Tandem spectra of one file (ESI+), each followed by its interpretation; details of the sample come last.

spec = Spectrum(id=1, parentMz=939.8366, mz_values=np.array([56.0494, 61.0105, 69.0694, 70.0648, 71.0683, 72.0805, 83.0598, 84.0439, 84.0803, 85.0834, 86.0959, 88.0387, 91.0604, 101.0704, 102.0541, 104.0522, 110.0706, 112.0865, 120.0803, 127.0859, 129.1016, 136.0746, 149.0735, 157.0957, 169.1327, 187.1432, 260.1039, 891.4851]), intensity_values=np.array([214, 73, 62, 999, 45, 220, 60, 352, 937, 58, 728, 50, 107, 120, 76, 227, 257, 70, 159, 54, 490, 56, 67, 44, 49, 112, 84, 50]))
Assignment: Small ions: 129.1016 C6H13N2O+, 127.0859 C6H11N2O+, 120.0803 C8H10N+, 110.0706 C5H8N3+, 102.0541 C4H8NO2+, 101.0704 C4H9N2O+, 86.0959 C5H12N+, 84.0803 C5H10N+, 84.0439 C4H6NO+, 83.0598 C4H7N2+, 72.0805 C4H10N+, 70.0648 C4H8N+, 69.0694 C5H9+, 56.0494 C3H6N+. Eluted at 4.5 min.

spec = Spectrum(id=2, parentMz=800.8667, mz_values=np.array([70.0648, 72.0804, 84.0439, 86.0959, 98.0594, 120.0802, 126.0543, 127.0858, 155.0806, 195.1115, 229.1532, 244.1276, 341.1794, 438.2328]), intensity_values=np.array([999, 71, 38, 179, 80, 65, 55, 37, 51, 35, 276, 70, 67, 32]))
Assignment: Small ions: 120.0802 C8H10N+, 86.0959 C5H12N+, 72.0804 C4H10N+, 70.0648 C4H8N+. Eluted at 4.5 min.

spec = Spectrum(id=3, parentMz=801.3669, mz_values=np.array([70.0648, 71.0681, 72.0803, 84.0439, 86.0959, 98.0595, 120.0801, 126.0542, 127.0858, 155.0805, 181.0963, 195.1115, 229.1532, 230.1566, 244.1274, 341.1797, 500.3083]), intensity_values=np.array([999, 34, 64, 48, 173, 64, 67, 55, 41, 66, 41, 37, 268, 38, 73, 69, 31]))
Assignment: Small ions: 120.0801 C8H10N+, 86.0959 C5H12N+, 72.0803 C4H10N+, 70.0648 C4H8N+. Eluted at 4.5 min.

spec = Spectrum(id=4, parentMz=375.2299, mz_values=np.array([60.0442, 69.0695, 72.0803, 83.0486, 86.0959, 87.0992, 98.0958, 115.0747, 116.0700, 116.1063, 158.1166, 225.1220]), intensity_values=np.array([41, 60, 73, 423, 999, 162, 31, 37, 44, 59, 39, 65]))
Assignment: Best ion formula, uncertain: C17H32N3O6+. What was isolated is the M+1 isotope of that ion. Estimated probability 0.57. Eluted at 4.6 min.

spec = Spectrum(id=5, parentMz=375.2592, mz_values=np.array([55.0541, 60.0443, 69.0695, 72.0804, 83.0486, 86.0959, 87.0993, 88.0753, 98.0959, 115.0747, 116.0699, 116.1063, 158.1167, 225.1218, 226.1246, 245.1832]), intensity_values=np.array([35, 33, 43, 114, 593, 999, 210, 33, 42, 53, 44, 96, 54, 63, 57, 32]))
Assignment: Small ions: 158.1167 C8H16NO2+, 86.0959 C5H12N+, 72.0804 C4H10N+. Eluted at 4.6 min.

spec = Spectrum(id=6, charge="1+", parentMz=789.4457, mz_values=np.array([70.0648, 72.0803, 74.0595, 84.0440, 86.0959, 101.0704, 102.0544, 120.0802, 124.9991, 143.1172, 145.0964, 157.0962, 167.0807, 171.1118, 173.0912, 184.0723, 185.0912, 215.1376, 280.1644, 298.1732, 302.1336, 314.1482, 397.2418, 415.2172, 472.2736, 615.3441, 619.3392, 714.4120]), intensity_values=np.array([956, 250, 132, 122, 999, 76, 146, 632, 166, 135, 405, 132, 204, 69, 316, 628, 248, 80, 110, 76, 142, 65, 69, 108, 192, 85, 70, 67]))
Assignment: Small ions: 173.0912 C7H13N2O3+, 145.0964 C6H13N2O2+, 143.1172 C7H15N2O+, 120.0802 C8H10N+, 102.0544 C4H8NO2+, 101.0704 C4H9N2O+, 86.0959 C5H12N+, 84.0440 C4H6NO+, 74.0595 C3H8NO+, 72.0803 C4H10N+, 70.0648 C4H8N+. Eluted at 4.7 min.

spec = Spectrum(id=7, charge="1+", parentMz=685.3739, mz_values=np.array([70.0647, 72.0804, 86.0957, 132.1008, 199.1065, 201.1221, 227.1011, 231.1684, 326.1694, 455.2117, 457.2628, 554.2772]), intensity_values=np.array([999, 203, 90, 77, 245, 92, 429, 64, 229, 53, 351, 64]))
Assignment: Small ions: 86.0957 C5H12N+, 72.0804 C4H10N+, 70.0647 C4H8N+. Eluted at 4.7 min.

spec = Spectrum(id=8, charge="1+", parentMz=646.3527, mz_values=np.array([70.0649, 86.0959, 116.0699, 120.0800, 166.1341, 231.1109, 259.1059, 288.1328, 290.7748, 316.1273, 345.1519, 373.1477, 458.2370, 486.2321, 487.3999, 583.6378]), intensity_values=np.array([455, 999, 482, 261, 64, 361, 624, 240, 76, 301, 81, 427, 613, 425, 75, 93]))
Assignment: Small ions: 120.0800 C8H10N+, 116.0699 C5H10NO2+, 86.0959 C5H12N+, 70.0649 C4H8N+. Eluted at 4.8 min.

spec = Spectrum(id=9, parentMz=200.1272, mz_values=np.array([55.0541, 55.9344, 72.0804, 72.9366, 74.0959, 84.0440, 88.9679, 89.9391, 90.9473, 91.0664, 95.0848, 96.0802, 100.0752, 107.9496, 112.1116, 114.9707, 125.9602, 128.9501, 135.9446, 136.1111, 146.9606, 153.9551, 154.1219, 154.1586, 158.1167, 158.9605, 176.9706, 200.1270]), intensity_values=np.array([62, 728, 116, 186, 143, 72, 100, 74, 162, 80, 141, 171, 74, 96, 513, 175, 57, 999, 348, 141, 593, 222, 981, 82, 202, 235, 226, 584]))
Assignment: The ion is C10H18NO3+. A better scan would help confirm this. Much of the strong signal is not assigned to this ion. Eluted at 4.9 min.

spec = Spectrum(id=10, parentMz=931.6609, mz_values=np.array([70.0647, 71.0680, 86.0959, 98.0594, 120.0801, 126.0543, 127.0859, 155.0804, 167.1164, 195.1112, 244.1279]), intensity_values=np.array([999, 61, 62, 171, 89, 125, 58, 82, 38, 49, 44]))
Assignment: Small ions: 127.0859 C6H11N2O+, 120.0801 C8H10N+, 86.0959 C5H12N+, 70.0647 C4H8N+. Eluted at 4.9 min.

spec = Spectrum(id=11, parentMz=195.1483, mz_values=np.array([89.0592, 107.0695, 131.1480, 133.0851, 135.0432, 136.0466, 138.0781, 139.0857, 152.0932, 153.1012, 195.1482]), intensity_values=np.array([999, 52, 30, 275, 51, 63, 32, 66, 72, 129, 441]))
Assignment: Best ion formula, uncertain: C11H19N2O+. This ion alone may not settle the call. Much of the strong signal is not assigned to this ion. Eluted at 5.3 min.

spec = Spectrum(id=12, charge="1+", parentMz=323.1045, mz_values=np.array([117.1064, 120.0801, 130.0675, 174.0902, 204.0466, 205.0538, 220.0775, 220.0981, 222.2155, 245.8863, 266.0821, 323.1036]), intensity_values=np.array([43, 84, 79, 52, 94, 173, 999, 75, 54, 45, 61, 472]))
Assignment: Likely formula C15H18N2O4S ([M+H]+, ion C15H19N2O4S+). Estimated probability 0.74. Eluted at 5.8 min.
Peak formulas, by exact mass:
  120.0801 C8H10N+
  130.0675 C6H12NS+ (loss of C9H7NO4)
  174.0902 C11H12NO+ (loss of C4H7NO3S)
  204.0466 C11H10NOS+ (loss of C4H9NO3)
  205.0538 C11H11NOS+•
  220.0775 C12H14NOS+ (loss of C3H5NO3)
  266.0821 C13H16NO3S+ (loss of C2H3NO)
  323.1036 C15H19N2O4S+ precursor

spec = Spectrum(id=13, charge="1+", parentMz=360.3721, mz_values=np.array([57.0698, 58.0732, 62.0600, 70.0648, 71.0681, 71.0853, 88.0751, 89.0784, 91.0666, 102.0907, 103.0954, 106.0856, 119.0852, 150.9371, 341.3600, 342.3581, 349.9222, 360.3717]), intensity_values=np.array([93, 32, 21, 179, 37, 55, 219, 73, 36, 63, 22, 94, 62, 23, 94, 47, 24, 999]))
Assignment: Small ions: 119.0852 C9H11+, 106.0856 C4H12NO2+, 88.0751 C4H10NO+, 71.0853 C5H11+, 70.0648 C4H8N+, 62.0600 C2H8NO+, 57.0698 C4H9+. Eluted at 7.4 min.

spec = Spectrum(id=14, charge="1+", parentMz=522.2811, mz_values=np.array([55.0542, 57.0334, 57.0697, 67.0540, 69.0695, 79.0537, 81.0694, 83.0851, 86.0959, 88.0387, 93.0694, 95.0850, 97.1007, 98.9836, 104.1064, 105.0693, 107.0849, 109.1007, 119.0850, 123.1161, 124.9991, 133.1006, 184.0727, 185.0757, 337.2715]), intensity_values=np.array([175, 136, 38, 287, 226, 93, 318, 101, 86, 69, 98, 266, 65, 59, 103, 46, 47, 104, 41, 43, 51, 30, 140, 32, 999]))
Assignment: Likely the lipid LPS 18:2 (C24H44NO9P, [M+H]+). Estimated probability 0.83. Eluted at 7.5 min.
Peak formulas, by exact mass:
  55.0542 C4H7+
  57.0334 C3H5O+
  67.0540 C5H7+
  69.0695 C5H9+
  79.0537 C6H7+
  81.0694 C6H9+
  83.0851 C6H11+
  86.0959 C5H12N+
  88.0387 C3H6NO2+
  93.0694 C7H9+
  95.0850 C7H11+
  97.1007 C7H13+
  98.9836 H4O4P+
  104.1064 C5H14NO+
  105.0693 C8H9+
  107.0849 C8H11+
  109.1007 C8H13+
  119.0850 C9H11+
  123.1161 C9H15+
  124.9991 C2H6O4P+
  184.0727 C5H15NO4P+
  337.2715 C21H37O3+ (loss of C3H8NO6P)

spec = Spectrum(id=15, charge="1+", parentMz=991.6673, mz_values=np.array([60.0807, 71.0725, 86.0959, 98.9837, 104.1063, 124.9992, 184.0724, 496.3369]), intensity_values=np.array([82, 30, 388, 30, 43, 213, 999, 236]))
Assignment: Best ion formula, uncertain: C48H101N2O14P2+. Estimated probability 0.73. Eluted at 7.5 min.
Peak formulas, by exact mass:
  60.0807 C3H10N+
  86.0959 C5H12N+
  104.1063 C5H14NO+
  124.9992 C2H6O4P+
  184.0724 C5H15NO4P+

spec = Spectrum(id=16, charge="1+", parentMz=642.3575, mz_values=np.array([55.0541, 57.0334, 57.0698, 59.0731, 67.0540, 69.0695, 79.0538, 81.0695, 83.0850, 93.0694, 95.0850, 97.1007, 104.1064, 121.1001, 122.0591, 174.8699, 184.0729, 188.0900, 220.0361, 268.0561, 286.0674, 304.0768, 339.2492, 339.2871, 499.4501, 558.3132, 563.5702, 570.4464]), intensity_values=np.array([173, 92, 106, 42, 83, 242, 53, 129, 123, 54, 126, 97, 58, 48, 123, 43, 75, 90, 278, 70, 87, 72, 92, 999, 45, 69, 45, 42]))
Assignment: Small ions: 104.1064 C5H14NO+, 97.1007 C7H13+, 95.0850 C7H11+, 93.0694 C7H9+, 83.0850 C6H11+, 81.0695 C6H9+, 79.0538 C6H7+, 69.0695 C5H9+, 67.0540 C5H7+, 57.0698 C4H9+, 57.0334 C3H5O+, 55.0541 C4H7+. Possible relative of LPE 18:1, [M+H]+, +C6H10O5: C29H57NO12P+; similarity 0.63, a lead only. Eluted at 7.5 min.

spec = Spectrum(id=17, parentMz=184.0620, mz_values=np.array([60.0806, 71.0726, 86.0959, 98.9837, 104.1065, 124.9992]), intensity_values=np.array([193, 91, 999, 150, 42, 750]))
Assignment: Best ion formula, uncertain: C5H14NO4S+. The call may need more than this one scan. Estimated probability 0.66. Eluted at 7.7 min.
Possible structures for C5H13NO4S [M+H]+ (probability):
  choline sulfate, C[N+](C)(C)CCOS(=O)(=O)[O-]: 45%
  none of these: 55%
Peak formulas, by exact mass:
  60.0806 C3H10N+ (loss of C2H4O4S)
  86.0959 C5H12N+ (loss of H2O4S)
  104.1065 C5H14NO+ (loss of SO3)

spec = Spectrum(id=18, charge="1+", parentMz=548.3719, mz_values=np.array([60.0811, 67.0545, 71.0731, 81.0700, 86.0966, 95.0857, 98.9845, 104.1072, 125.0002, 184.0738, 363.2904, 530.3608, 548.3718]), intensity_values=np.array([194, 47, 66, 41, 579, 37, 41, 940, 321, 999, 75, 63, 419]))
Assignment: Small ions: 104.1072 C5H14NO+, 86.0966 C5H12N+, 60.0811 C3H10N+. Eluted at 7.9 min.

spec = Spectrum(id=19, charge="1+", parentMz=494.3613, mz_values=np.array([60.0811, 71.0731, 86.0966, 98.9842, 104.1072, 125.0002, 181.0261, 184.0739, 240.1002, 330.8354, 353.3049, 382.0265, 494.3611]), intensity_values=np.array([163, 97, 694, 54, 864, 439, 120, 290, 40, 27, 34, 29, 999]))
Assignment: Small ions: 104.1072 C5H14NO+, 86.0966 C5H12N+, 60.0811 C3H10N+. Eluted at 8.0 min.

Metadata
Organism or sample type: Homo sapiens
Instrument: Q Exactive
This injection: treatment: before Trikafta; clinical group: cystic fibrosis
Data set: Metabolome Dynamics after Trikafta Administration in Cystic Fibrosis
Tags: Cystic fibrosis, TRIKAFTA
